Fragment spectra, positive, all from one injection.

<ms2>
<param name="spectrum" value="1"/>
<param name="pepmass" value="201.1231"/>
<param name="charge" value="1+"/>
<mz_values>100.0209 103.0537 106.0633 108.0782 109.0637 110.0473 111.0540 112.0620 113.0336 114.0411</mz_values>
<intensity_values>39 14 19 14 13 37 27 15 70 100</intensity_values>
<annotation>"" "C8H7+ loss of CH10N2O3" "" "" "C7H9O+ loss of C2H8N2O2" "C5H6N2O+•" "C5H7N2O+ loss of C4H10O2" "" "C4H5N2O2+ loss of C5H12O" ""</annotation>
</ms2>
Best ion formula, uncertain: C9H17N2O3+. Confidence 0.60. Elutes at 4.0 min.

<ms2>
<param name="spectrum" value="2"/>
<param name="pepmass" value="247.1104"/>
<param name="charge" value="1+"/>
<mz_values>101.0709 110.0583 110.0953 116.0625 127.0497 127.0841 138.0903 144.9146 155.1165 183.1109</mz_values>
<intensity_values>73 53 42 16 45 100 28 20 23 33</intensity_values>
<annotation>"C4H9N2O+" "C6H8NO+" "C7H12N+" "C9H8+•" "C5H7N2O2+" "" "C8H12NO+" "" "C8H15N2O+ loss of C2H4O2S" "C9H15N2O2+ loss of CH4OS"</annotation>
</ms2>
C10H19N2O3S+; most likely C10H18N2O3S as [M+H]+. No structure assigned. Confidence 0.91. Elutes at 4.3 min.

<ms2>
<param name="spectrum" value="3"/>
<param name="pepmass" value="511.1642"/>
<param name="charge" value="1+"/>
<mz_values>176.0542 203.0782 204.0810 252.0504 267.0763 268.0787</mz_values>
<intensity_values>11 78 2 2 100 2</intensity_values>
<annotation>"" "C9H12N2NaO2+" "" "" "" ""</annotation>
</ms2>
Best ion formula, uncertain: C20H32N4NaO6S2+. Confidence 0.88. Elutes at 3.2 min.

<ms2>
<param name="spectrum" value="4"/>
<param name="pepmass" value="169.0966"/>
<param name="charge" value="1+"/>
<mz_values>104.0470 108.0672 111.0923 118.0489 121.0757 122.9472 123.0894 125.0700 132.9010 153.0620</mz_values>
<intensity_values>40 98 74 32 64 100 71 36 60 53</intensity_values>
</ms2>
C8H13N2O2+; most likely C8H12N2O2 as [M+H]+. No structure assigned. Elutes at 3.3 min.

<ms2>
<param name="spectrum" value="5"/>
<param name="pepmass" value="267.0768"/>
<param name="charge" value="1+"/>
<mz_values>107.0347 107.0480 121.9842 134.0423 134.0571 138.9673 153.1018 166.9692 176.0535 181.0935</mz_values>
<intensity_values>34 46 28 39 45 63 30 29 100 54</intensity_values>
<annotation>"" "C7H7O+" "C3HNNaO3+" "" "C6H9NNaO+" "" "C8H13N2O+" "" "C7H9N2NaO2+•" "C7H14N2NaO2+ loss of C3H2OS"</annotation>
</ms2>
C10H16N2NaO3S+; most likely C10H16N2O3S as [M+Na]+. No structure assigned. This ion alone may not settle the call. Confidence 0.87. Elutes at 3.1 min.

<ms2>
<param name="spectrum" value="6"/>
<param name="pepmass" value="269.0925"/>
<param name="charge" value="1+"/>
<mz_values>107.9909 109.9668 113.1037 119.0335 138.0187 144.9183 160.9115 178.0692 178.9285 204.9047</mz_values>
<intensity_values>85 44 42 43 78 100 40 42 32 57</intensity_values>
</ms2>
The ion is C10H18N2NaO3S+. This ion alone may not settle the call. Elutes at 4.0 min.

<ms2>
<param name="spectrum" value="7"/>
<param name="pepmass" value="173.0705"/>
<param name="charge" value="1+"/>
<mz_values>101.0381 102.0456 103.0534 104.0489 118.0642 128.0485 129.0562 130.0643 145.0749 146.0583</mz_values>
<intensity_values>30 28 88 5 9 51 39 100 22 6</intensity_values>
<annotation>"C8H5+ loss of C2H4N2O" "C8H6+•" "C8H7+ loss of C2H2N2O" "" "C8H8N+ loss of C2HNO" "C9H6N+ loss of CH3NO" "C9H7N+•" "C9H8N+ loss of HNCO" "C9H9N2+ loss of CO" "C9H8NO+ loss of HCN"</annotation>
</ms2>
[M+H]+ of C10H8N2O; best candidate, uncertain: quinoline-4-carboxamide, NC(=O)c1ccnc2ccccc12. Likely class: Quinolines and derivatives. Confidence 0.53. Elutes at 3.3 min.
Ranked candidates for C10H8N2O [M+H]+: quinoline-4-carboxamide, NC(=O)c1ccnc2ccccc12: 53% | not listed: 47%

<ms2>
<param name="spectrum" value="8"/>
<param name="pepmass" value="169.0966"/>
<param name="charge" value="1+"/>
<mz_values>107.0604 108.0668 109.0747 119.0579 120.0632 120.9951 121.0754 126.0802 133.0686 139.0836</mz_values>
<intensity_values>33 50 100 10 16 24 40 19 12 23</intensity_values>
<annotation>"C6H7N2+ loss of C2H6O2" "C6H8N2+•" "C6H9N2+ loss of C2H4O2" "" "" "" "C7H9N2+ loss of CH4O2" "" "" ""</annotation>
</ms2>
C8H13N2O2+; most likely C8H12N2O2 as [M+H]+. No structure assigned. A better scan would help confirm this. Confidence 0.91. Elutes at 3.5 min.
Ranked candidates for C8H12N2O2 [M+H]+: 2-[3-(2-hydroxyethyl)pyrazin-2-yl]ethanol, OCCc1nccnc1CCO: 7% | Cc1cnc(CCO)c(CO)n1 (in silico): 3% | Cc1nccnc1C(O)C(C)O (in silico): 3% | not listed: 87%

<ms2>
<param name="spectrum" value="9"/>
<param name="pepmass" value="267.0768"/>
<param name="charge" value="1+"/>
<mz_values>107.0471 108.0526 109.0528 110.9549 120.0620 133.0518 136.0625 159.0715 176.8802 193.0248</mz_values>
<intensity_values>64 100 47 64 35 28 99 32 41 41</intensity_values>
<annotation>"C5H8NaO+" "" "C6H7NO+•" "" "" "C8H7NO+•" "C7H8N2O+•" "" "" ""</annotation>
</ms2>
Best ion formula, uncertain: C10H16N2NaO3S+. This ion alone may not settle the call. Confidence 0.64. Elutes at 3.3 min.

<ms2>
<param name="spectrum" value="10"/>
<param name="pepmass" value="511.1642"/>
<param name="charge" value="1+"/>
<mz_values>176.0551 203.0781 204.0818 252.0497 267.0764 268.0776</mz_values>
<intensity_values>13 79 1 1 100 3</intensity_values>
<annotation>"" "C9H12N2NaO2+" "" "" "" ""</annotation>
</ms2>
Best ion formula, uncertain: C20H32N4NaO6S2+. Confidence 0.88. Elutes at 3.5 min.

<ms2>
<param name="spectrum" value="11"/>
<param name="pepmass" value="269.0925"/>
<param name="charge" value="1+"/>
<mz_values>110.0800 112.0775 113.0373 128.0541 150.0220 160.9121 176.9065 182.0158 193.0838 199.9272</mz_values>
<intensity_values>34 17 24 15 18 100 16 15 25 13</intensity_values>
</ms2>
The ion is C10H18N2NaO3S+. This ion alone may not settle the call. Much of the strong signal is not assigned to this ion. Elutes at 4.1 min.

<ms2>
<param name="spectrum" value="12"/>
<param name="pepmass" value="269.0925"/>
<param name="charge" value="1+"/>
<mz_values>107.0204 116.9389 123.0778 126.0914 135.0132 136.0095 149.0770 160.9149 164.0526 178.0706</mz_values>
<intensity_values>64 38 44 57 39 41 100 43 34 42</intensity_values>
<annotation>"C3H4N2NaO+" "" "C6H12NaO+" "C7H12NO+" "C7H5NS+•" "" "" "" "C9H10NS+" ""</annotation>
</ms2>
C10H18N2NaO3S+; most likely C10H18N2O3S as [M+Na]+. No structure assigned. This ion alone may not settle the call. Confidence 0.89. Elutes at 4.3 min.

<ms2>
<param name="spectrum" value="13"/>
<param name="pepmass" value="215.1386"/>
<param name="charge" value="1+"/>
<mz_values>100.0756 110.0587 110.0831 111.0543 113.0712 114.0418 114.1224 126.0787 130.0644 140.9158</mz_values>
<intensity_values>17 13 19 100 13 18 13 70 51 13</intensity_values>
<annotation>"C5H10NO+" "C6H8NO+" "" "C5H7N2O+" "C5H9N2O+" "" "" "" "C9H8N+ loss of CH11NO3" ""</annotation>
</ms2>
Best ion formula, uncertain: C10H19N2O3+. Confidence 0.82. Elutes at 4.4 min.

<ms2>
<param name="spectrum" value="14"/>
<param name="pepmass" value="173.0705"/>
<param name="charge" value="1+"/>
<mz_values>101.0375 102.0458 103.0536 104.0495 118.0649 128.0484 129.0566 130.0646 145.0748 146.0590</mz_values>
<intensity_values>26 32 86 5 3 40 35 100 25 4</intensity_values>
<annotation>"C8H5+ loss of C2H4N2O" "C8H6+•" "C8H7+ loss of C2H2N2O" "" "" "C9H6N+ loss of CH3NO" "C9H7N+•" "C9H8N+ loss of HNCO" "C9H9N2+ loss of CO" ""</annotation>
</ms2>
[M+H]+ of C10H8N2O; best candidate, uncertain: quinoline-4-carboxamide, NC(=O)c1ccnc2ccccc12. Confidence 0.53. Elutes at 3.5 min.
Ranked candidates for C10H8N2O [M+H]+: quinoline-4-carboxamide, NC(=O)c1ccnc2ccccc12: 53% | not listed: 47%

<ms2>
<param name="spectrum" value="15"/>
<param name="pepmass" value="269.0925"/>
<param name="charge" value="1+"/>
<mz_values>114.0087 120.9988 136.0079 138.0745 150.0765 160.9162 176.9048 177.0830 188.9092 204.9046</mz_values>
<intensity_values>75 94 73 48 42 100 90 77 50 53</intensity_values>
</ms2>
The ion is C10H18N2NaO3S+. This ion alone may not settle the call. Elutes at 4.2 min.

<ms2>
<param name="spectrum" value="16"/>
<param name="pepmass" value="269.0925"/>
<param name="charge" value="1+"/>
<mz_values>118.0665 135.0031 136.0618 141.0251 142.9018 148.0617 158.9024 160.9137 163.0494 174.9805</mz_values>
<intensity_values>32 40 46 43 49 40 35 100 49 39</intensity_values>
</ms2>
The ion is C10H18N2NaO3S+. This ion alone may not settle the call. Elutes at 3.9 min.

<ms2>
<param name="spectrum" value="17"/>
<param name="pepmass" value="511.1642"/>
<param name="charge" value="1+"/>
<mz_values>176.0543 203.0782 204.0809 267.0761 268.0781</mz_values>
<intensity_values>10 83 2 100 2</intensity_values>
<annotation>"" "C9H12N2NaO2+" "" "" ""</annotation>
</ms2>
Best ion formula, uncertain: C20H32N4NaO6S2+. Confidence 0.88. Elutes at 3.1 min.

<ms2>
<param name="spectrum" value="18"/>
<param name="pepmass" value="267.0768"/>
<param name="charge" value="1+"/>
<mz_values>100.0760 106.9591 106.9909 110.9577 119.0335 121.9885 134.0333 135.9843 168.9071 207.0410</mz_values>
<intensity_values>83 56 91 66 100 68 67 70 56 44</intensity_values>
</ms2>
The ion is C10H16N2NaO3S+. This ion alone may not settle the call. Elutes at 3.0 min.

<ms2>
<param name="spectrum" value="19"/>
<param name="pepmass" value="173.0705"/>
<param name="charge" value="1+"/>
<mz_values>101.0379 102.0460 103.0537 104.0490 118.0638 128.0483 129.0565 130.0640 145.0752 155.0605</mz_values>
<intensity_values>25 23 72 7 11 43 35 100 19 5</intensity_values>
<annotation>"C8H5+ loss of C2H4N2O" "C8H6+•" "C8H7+ loss of C2H2N2O" "" "C8H8N+ loss of C2HNO" "C9H6N+ loss of CH3NO" "C9H7N+•" "C9H8N+ loss of HNCO" "C9H9N2+ loss of CO" "C10H7N2+ loss of H2O"</annotation>
</ms2>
[M+H]+ of C10H8N2O; best candidate, uncertain: quinoline-4-carboxamide, NC(=O)c1ccnc2ccccc12. Confidence 0.53. Elutes at 3.7 min.
Ranked candidates for C10H8N2O [M+H]+: quinoline-4-carboxamide, NC(=O)c1ccnc2ccccc12: 53% | not listed: 47%

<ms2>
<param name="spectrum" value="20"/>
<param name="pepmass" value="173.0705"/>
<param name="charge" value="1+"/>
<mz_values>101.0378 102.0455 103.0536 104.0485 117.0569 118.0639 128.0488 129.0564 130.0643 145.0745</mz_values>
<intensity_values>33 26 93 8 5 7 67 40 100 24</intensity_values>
<annotation>"C8H5+ loss of C2H4N2O" "C8H6+•" "C8H7+ loss of C2H2N2O" "" "" "C8H8N+ loss of C2HNO" "C9H6N+ loss of CH3NO" "C9H7N+•" "C9H8N+ loss of HNCO" "C9H9N2+ loss of CO"</annotation>
</ms2>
[M+H]+ of C10H8N2O; best candidate, uncertain: quinoline-4-carboxamide, NC(=O)c1ccnc2ccccc12. Likely class: Quinolines and derivatives. Confidence 0.53. Elutes at 3.4 min.
Ranked candidates for C10H8N2O [M+H]+: quinoline-4-carboxamide, NC(=O)c1ccnc2ccccc12: 53% | not listed: 47%

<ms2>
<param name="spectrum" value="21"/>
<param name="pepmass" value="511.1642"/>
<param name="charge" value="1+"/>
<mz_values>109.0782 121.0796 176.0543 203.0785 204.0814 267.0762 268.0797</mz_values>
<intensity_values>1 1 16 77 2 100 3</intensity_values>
<annotation>"" "" "" "C9H12N2NaO2+" "" "" ""</annotation>
</ms2>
Best ion formula, uncertain: C20H32N4NaO6S2+. Confidence 0.88. Elutes at 3.5 min.

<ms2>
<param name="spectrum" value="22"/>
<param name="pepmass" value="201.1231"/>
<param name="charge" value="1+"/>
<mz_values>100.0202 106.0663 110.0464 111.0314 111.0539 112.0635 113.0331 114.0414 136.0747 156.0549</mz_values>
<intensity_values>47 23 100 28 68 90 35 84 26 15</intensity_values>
<annotation>"" "" "C5H6N2O+•" "C5H5NO2+•" "C5H7N2O+ loss of C4H10O2" "" "C4H5N2O2+ loss of C5H12O" "" "C8H10NO+ loss of CH7NO2" ""</annotation>
</ms2>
Best ion formula, uncertain: C9H17N2O3+. Confidence 0.66. Elutes at 3.9 min.

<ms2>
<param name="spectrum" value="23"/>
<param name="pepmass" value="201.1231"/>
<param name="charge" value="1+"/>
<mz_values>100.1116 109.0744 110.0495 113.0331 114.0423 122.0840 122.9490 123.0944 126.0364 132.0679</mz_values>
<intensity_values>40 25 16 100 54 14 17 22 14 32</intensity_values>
<annotation>"C6H14N+" "C6H9N2+ loss of C3H8O3" "" "C4H5N2O2+ loss of C5H12O" "" "C7H10N2+•" "" "" "" "C8H8N2+•"</annotation>
</ms2>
Best ion formula, uncertain: C9H17N2O3+. Confidence 0.67. Elutes at 4.3 min.

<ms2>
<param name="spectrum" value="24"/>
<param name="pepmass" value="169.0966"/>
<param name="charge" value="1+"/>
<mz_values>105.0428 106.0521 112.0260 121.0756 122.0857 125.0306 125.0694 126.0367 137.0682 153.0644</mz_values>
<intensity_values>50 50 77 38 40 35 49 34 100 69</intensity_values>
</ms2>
C8H13N2O2+; most likely C8H12N2O2 as [M+H]+. No structure assigned. Much of the strong signal is not assigned to this ion. Elutes at 3.2 min.

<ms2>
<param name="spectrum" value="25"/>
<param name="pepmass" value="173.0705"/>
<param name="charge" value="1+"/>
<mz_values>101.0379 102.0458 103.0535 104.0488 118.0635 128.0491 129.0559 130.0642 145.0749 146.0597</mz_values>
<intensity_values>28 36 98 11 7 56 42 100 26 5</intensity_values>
<annotation>"C8H5+ loss of C2H4N2O" "C8H6+•" "C8H7+ loss of C2H2N2O" "" "C8H8N+ loss of C2HNO" "C9H6N+ loss of CH3NO" "C9H7N+•" "C9H8N+ loss of HNCO" "C9H9N2+ loss of CO" "C9H8NO+ loss of HCN"</annotation>
</ms2>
[M+H]+ of C10H8N2O; best candidate, uncertain: quinoline-4-carboxamide, NC(=O)c1ccnc2ccccc12. Confidence 0.53. Elutes at 3.6 min.
Ranked candidates for C10H8N2O [M+H]+: quinoline-4-carboxamide, NC(=O)c1ccnc2ccccc12: 53% | not listed: 47%

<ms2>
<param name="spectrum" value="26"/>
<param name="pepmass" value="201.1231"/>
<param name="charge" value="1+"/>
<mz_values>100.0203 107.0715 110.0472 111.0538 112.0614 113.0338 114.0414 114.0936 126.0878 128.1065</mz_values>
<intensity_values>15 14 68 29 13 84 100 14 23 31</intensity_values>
<annotation>"" "C7H9N+•" "C5H6N2O+•" "C5H7N2O+ loss of C4H10O2" "" "C4H5N2O2+ loss of C5H12O" "" "" "" "C7H14NO+ loss of C2H3NO2"</annotation>
</ms2>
Best ion formula, uncertain: C9H17N2O3+. Confidence 0.89. Elutes at 4.2 min.

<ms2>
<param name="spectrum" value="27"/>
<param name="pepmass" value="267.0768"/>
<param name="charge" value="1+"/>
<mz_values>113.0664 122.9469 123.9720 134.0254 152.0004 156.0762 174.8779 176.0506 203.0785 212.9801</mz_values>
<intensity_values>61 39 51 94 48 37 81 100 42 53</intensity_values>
<annotation>"" "" "C4N2OS+•" "C4H8NO2S+" "" "" "" "" "C9H12N2NaO2+ loss of CH4OS" ""</annotation>
</ms2>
C10H16N2NaO3S+; most likely C10H16N2O3S as [M+Na]+. No structure assigned. This ion alone may not settle the call. Confidence 0.88. Elutes at 3.2 min.

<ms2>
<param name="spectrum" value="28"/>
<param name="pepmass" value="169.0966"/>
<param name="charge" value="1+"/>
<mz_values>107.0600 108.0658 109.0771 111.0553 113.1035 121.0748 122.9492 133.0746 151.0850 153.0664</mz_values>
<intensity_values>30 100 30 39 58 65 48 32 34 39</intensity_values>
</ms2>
C8H13N2O2+; most likely C8H12N2O2 as [M+H]+. No structure assigned. Elutes at 3.4 min.

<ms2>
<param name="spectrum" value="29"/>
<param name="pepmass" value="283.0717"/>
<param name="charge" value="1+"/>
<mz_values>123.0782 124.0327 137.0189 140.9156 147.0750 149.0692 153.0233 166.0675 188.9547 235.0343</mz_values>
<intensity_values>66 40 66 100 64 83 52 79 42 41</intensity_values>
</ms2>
Unassigned. Elutes at 4.3 min.

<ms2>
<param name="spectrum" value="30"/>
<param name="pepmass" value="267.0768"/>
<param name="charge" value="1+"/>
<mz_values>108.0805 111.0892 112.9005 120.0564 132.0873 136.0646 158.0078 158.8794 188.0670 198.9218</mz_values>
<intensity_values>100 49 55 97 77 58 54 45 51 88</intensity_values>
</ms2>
Unknown. Elutes at 3.7 min.

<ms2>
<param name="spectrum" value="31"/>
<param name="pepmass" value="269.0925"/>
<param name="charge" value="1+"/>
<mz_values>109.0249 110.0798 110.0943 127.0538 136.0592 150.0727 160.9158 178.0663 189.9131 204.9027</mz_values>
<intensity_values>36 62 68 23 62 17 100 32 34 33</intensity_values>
<annotation>"C4H6NaO2+" "" "C5H13NNa+" "" "" "" "" "" "" ""</annotation>
</ms2>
C10H18N2NaO3S+; most likely C10H18N2O3S as [M+Na]+. No structure assigned. This ion alone may not settle the call. Confidence 0.89. Elutes at 3.8 min.

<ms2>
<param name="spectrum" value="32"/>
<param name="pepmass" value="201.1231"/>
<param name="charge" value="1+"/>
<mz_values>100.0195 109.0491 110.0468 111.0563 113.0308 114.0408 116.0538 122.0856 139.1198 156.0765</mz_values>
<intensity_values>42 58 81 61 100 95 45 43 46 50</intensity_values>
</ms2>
Best ion formula, uncertain: C9H17N2O3+. A better scan would help confirm this. Elutes at 3.8 min.

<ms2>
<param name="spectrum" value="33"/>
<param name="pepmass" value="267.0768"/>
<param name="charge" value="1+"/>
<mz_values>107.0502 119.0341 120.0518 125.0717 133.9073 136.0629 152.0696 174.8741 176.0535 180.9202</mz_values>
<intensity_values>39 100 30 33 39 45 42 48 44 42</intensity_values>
<annotation>"" "" "" "" "" "C7H8N2O+•" "C8H10NO2+" "" "C7H9N2NaO2+•" ""</annotation>
</ms2>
Best ion formula, uncertain: C10H16N2NaO3S+. This ion alone may not settle the call. Confidence 0.52. Elutes at 3.3 min.

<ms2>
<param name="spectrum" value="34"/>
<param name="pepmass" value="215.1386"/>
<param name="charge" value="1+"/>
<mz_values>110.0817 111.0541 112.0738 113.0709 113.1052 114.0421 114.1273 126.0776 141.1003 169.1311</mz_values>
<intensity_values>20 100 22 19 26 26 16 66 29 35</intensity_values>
<annotation>"" "C5H7N2O+" "" "C5H9N2O+" "" "" "C7H16N+" "" "" ""</annotation>
</ms2>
C10H19N2O3+; most likely C10H18N2O3 as [M+H]+. No structure assigned. A better scan would help confirm this. Confidence 0.77. Elutes at 4.3 min.

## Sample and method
Species named by the depositors: Environmental
MS platform: Agilent 6545 LC/Q-TOF
Study design: Ex vivo communities derived from human microbiome samples were incubated with a range of drugs to study microbial drug metabolism. Runs cover drug incubations in several donor communities and in GAM medium with each drug.
Treatment: CortisoneAcetate
Medium: GAM medium
Study: Drug metabolism by the human gut microbiome
Keywords: Human microbiome, drug metabolism
